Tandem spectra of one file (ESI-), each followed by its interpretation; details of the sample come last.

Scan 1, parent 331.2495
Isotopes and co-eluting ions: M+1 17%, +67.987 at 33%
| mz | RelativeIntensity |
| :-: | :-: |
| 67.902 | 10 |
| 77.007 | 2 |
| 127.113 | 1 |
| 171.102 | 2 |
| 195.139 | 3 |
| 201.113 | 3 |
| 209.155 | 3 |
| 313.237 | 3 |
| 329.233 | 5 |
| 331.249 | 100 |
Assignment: Composition C18H35O5-; not identified further. tR 11.5 min. CE 30.

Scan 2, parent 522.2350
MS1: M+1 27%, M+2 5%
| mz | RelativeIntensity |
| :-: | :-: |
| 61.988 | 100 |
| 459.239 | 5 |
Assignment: Ion formula probably C26H36NO10-. tR 11.5 min. CE 30.

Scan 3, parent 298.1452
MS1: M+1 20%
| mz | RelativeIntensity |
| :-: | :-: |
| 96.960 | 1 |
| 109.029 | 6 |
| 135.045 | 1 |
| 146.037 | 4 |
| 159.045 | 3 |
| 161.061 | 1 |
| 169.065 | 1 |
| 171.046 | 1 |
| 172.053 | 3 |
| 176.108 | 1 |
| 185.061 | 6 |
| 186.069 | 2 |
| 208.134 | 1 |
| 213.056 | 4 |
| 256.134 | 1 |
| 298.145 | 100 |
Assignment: [M-H]- of C18H21NO3; best candidate, uncertain: O=C(C=CC=CC=Cc1ccc(O)c(O)c1)N1CCCCC1. tR 11.5 min. CE 30.
Fragment ions: 298.145 precursor; 256.134 C16H18NO2- loss of C2H2O; 213.056 C13H9O3- loss of C5H11N; 186.069 C12H10O2-•; 185.061 C12H9O2-; 176.108 C11H14NO-; 172.053 C11H8O2-•; 171.046 C11H7O2-; 169.065 C12H9O-; 161.061 C10H9O2-; 159.045 C10H7O2-; 146.037 C9H6O2-•; 135.045 C8H7O2-; 109.029 C6H5O2-
Structure candidates for C18H21NO3 [M-H]-, most likely first: O=C(C=CC=CC=Cc1ccc(O)c(O)c1)N1CCCCC1 0.53; other 0.47

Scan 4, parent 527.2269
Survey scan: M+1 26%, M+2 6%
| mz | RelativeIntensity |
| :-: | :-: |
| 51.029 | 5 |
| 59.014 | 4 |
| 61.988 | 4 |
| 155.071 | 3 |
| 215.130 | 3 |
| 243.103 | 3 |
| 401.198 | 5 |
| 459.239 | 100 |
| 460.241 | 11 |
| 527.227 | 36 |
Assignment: Ion formula probably C27H36NaO9-. This ion alone may not settle the call. tR 11.6 min. CE 30.
Fragment ions: 527.227 precursor; 459.239 C26H35O7- loss of CHNaO2; 401.198 C23H29O6-; 59.014 C2H3O2-

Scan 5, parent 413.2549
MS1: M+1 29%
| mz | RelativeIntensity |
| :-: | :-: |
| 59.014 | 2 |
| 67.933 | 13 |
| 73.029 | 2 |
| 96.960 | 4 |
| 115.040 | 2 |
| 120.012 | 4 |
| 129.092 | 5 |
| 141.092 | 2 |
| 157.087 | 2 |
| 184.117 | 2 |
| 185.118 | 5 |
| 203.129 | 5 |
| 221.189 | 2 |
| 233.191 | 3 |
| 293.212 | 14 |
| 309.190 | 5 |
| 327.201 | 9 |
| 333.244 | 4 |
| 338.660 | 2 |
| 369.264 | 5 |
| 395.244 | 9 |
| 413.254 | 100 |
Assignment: Ion formula probably C22H37O7-. tR 11.6 min. CE 30.
Fragment ions: 413.254 precursor; 395.244 C22H35O6- loss of H2O; 369.264 C21H37O5- loss of CO2; 333.244 C21H33O3- loss of CH4O4; 293.212 C18H29O3-; 233.191 C16H25O-; 203.129 C10H19O4-; 185.118 C10H17O3-; 157.087 C8H13O3-; 141.092 C8H13O2-; 129.092 C7H13O2-; 115.040 C5H7O3-; 73.029 C3H5O2-; 59.014 C2H3O2-

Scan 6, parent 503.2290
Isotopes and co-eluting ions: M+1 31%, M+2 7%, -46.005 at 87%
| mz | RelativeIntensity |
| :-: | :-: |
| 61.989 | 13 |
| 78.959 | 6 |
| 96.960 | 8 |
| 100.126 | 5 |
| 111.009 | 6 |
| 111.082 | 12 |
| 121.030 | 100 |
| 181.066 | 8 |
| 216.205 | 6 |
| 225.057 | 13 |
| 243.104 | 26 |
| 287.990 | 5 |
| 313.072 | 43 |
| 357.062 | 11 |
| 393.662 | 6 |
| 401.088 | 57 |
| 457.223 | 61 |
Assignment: Ion formula probably C27H35O9-. tR 11.6 min. CE 30.
Fragment ions: 457.223 C26H33O7- loss of CH2O2; 313.072 C17H13O6-; 243.104 C15H15O3-; 181.066 C13H9O-; 121.030 C7H5O2-; 111.082 C7H11O-; 111.009 C5H3O3-

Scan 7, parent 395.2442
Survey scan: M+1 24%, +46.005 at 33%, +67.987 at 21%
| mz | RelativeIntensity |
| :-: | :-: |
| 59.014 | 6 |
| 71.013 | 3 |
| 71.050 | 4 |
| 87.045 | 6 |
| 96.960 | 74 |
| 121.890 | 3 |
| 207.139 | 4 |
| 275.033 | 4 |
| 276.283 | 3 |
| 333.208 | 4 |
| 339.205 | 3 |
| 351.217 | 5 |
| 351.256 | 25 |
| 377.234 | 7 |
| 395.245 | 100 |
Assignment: Ion formula probably C22H35O6-. tR 11.6 min. CE 30.

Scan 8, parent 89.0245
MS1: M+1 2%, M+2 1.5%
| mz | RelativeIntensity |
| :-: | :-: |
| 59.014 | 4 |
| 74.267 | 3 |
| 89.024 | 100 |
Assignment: C3H5O3-; most likely C3H6O3 as [M-H]-. No structure assigned. This scan alone may not settle the call. tR 11.6 min. CE 30.
Fragment ions: 89.024 precursor; 59.014 C2H3O2- loss of CH2O
Structure candidates for C3H6O3 [M-H]-, most likely first: Dihydroxyacetone, O=C(CO)CO 0.32; Lactic acid, CC(O)C(=O)O 0.09; 1,1-dihydroxypropan-2-one, CC(=O)C(O)O 0.06; other 0.53

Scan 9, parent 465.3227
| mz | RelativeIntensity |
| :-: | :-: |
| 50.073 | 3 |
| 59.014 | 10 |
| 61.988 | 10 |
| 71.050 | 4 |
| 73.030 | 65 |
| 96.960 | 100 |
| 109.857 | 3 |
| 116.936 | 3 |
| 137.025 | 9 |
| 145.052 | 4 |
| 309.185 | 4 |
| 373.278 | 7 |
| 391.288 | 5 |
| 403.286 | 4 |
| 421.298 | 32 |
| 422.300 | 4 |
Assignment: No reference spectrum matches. Formula: undetermined. The spectrum may be mixed. tR 11.6 min. CE 30.

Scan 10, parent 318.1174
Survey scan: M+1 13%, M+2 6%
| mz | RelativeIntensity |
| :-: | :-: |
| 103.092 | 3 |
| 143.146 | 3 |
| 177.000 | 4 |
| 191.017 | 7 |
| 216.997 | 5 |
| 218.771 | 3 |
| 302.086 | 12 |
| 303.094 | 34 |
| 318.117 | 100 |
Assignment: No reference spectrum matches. Tentative formulas, best first: C17H20NO3S- (66% of fragment height). The first would be C17H21NO3S as [M-H]-. If C17H20NO3S-: main product ions: 302.086 C16H16NO3S-, 191.017 C10H7O2S-. tR 11.7 min. CE 30.

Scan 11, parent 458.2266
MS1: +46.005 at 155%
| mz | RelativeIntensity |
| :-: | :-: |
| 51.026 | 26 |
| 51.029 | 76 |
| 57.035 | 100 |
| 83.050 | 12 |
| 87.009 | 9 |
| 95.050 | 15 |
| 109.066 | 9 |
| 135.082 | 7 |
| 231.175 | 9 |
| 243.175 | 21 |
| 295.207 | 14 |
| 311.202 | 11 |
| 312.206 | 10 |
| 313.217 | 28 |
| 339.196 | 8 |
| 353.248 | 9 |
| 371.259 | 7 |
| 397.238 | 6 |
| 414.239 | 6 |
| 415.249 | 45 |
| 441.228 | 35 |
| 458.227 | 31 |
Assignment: C26H33O7-; most likely C26H34O7 as [M-H]-. No structure assigned. What was isolated is the M+1 isotope of that ion. tR 11.7 min. CE 30.

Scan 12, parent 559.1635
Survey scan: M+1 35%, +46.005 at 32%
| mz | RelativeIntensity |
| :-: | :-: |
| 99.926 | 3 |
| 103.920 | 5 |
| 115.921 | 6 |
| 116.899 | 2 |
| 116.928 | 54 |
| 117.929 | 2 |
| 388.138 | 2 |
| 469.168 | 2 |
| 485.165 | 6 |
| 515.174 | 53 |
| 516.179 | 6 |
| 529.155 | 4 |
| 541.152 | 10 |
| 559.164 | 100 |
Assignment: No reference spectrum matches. Formula: undetermined. Mass differences fit H2O to 541.152, CO2 to 515.174. tR 11.7 min. CE 30.

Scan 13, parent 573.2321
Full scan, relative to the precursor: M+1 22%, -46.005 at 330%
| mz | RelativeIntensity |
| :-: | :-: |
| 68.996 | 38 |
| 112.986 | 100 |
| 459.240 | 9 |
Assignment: Ion formula probably C28H36F3O9-. This ion alone may not settle the call. tR 11.7 min. CE 30.
Fragment ions: 112.986 C2F3O2-; 68.996 CF3-

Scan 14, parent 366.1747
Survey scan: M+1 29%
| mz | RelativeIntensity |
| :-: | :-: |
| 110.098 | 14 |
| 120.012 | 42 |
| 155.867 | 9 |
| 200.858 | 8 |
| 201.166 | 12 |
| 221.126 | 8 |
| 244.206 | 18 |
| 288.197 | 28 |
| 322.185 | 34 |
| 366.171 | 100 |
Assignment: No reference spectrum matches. Tentative formulas, best first: C19H28NO4S- (77% of fragment height). The first would be C19H29NO4S as [M-H]-. If C19H28NO4S-: fragment formulas: 322.185 C18H28NO2S-, 288.197 C18H26NO2-, 244.206 C17H26N-, 201.166 C15H21-, 120.012 C3H6NO2S-, 110.098 C7H12N-. Mass differences fit CO2 to 322.185. tR 11.7 min. CE 30.

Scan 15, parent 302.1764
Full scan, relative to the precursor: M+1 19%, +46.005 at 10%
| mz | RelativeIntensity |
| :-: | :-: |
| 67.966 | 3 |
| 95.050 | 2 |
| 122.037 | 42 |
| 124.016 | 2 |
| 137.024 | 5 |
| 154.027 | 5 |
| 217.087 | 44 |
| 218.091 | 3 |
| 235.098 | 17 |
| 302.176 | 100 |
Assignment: Ion formula probably C18H24NO3-. tR 11.7 min. CE 30.
Fragment ions: 302.176 precursor; 217.087 C13H13O3- loss of C5H11N; 137.024 C7H5O3-; 122.037 C7H6O2-•; 95.050 C6H7O-

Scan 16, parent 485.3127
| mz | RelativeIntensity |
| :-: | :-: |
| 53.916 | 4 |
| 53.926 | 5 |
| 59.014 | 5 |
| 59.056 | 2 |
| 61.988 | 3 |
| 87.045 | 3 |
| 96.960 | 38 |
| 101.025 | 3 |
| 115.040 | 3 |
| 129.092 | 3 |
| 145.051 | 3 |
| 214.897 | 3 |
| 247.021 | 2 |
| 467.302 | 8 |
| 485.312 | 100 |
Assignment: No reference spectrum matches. Formula: undetermined. The spectrum may be mixed. tR 11.8 min. CE 30.

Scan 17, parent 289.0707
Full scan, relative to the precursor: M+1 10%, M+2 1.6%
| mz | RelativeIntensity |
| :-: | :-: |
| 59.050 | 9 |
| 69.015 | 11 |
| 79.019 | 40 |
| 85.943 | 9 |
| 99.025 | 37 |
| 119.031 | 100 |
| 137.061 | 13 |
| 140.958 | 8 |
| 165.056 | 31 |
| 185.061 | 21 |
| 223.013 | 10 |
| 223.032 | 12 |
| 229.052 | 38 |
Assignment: Ion formula probably C15H13O6-. This ion alone may not settle the call. tR 11.8 min. CE 30.

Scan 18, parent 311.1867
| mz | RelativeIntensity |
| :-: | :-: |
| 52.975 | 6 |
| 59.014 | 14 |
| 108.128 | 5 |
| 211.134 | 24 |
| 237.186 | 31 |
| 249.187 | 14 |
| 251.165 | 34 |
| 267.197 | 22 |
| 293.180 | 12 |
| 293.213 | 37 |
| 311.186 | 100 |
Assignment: Composition C17H27O5-; not identified further. The spectrum may be mixed. tR 11.8 min. CE 30.
Fragment ions: 311.186 precursor; 267.197 C16H27O3- loss of CO2; 251.165 C15H23O3- loss of C2H4O2; 237.186 C15H25O2- loss of C2H2O3; 211.134 C12H19O3-; 59.014 C2H3O2-

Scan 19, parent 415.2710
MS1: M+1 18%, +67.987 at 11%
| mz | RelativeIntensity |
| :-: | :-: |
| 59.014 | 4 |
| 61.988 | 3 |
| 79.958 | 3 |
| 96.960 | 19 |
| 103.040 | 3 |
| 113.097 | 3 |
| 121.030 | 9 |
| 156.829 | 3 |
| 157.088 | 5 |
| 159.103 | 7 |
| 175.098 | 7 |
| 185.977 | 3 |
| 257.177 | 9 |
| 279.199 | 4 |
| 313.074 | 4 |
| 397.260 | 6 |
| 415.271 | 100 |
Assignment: Ion formula probably C22H39O7-. This ion alone may not settle the call. tR 11.8 min. CE 30.
Fragment ions: 415.271 precursor; 397.260 C22H37O6- loss of H2O; 257.177 C14H25O4-; 175.098 C8H15O4-; 159.103 C8H15O3-; 157.088 C8H13O3-; 121.030 C7H5O2-; 113.097 C7H13O-; 103.040 C4H7O3-; 59.014 C2H3O2-

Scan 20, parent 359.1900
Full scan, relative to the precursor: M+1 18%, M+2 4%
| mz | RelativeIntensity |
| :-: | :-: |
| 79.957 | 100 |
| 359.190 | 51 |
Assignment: C18H31O5S-; most likely C18H32O5S as [M-H]-. No structure assigned. tR 11.8 min. CE 30.
Structure candidates for C18H32O5S [M-H]-, most likely first: 12-sulfooctadeca-9,12-dienoic acid, CCCCCC=C(CC=CCCCCCCCC(=O)O)S(=O)(=O)O 0.47; OOOSCCOCCCCCOCC12CC3CC(CC(C3)C1)C2 0.05; other 0.48

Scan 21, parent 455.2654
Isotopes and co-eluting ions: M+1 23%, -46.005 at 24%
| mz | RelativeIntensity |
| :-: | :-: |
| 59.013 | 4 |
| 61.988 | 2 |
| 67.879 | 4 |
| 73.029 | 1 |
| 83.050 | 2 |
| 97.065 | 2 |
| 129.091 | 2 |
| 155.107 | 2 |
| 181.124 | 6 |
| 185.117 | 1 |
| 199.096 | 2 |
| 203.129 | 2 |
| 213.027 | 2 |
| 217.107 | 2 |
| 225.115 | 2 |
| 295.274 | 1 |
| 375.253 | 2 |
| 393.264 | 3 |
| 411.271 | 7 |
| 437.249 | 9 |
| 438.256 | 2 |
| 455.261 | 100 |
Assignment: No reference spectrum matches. Formula: undetermined. tR 11.8 min. CE 30.

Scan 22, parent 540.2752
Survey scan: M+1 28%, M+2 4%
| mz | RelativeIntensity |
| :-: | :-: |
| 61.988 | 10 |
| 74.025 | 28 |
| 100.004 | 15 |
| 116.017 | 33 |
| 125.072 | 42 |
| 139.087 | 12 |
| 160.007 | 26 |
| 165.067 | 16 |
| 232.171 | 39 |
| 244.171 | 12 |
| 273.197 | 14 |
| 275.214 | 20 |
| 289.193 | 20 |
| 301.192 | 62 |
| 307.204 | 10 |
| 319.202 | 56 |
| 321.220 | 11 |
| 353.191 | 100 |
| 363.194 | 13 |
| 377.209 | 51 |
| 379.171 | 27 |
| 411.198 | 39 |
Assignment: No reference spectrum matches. Tentative formulas, best first: C26H42N3O7S- (100% of fragment height). If C26H42N3O7S-: peaks explained: 379.171 C19H27N2O4S-, 377.209 C20H29N2O5-, 353.191 C18H29N2O3S-, 321.220 C18H29N2O3-, 319.202 C18H27N2O3-, 301.192 C18H25N2O2-, 289.193 C17H25N2O2-, 275.214 C17H27N2O-, 273.197 C17H25N2O-, 244.171 C16H22NO-, 232.171 C15H22NO-, 165.067 C8H9N2O2-, 160.007 C5H6NO3S-, 139.087 C7H11N2O-, 125.072 C6H9N2O-, 116.017 C4H6NOS-, 100.004 C3H2NO3-, 74.025 C2H4NO2-. tR 11.8 min. CE 30.

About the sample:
Acquired on: Thermo Scientific Q Exactive Plus
MassIVE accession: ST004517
